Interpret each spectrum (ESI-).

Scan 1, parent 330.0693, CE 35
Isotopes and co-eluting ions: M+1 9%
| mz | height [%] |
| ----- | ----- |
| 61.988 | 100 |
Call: No confident formula. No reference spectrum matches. RT = 3.4 min

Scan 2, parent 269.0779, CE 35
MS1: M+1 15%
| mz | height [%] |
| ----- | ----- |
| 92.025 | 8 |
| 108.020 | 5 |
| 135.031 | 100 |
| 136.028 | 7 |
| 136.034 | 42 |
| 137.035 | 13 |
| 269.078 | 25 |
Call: No confident formula. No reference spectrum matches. RT = 3.5 min

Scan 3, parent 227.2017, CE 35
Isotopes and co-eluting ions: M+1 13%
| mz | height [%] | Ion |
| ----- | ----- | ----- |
| 54.919 | 6 |  |
| 59.013 | 14 | C2H3O2- |
| 68.985 | 4 |  |
| 227.201 | 100 | precursor |
Call: Likely formula C14H28O2 ([M-H]-, ion C14H27O2-). Estimated probability 0.74. RT = 3.5 min.
Possible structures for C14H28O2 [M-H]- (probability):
Dodecyl acetate, CCCCCCCCCCCCOC(C)=O (22%)
none of these (78%)

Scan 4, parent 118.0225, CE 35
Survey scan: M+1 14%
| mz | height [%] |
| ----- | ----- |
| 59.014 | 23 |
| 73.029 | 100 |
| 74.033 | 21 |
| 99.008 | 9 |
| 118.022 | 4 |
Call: Likely Succinic acid, O=C(O)CCC(=O)O (C4H6O4, [M-H]-). The selected precursor is its M+1 isotope peak. Estimated probability 0.81. RT = 3.5 min

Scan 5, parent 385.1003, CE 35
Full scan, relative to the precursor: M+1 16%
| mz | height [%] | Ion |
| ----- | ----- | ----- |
| 73.029 | 36 | C3H5O2- |
| 116.928 | 12 |  |
| 117.019 | 100 | C4H5O4- |
Call: Tentative composition C14H17N4O9-. This ion alone may not settle the call. Estimated probability 0.69. RT = 3.4 min

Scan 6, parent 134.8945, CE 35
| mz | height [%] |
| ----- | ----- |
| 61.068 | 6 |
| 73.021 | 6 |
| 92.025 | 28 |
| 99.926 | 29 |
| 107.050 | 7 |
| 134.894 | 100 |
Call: No confident formula. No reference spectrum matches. The spectrum may be mixed. RT = 3.4 min

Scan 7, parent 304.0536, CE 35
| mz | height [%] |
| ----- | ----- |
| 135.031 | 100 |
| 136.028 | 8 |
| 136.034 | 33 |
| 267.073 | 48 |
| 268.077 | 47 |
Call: Likely formula C10H13ClN4O5 ([M-H]-, ion C10H12ClN4O5-). The selected precursor is its M+1 isotope peak. Estimated probability 0.90. RT = 3.4 min

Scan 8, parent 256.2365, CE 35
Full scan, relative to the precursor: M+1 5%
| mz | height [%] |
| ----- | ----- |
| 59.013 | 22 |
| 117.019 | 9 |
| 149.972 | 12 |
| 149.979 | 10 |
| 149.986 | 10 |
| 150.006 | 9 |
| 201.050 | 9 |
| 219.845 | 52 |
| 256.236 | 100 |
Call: Composition C16H31O2-; not identified further. The selected precursor is its M+1 isotope peak. RT = 3.4 min

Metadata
Organism: Vibrio cholerae
MS platform: Thermo Fusion Orbitrap
Sample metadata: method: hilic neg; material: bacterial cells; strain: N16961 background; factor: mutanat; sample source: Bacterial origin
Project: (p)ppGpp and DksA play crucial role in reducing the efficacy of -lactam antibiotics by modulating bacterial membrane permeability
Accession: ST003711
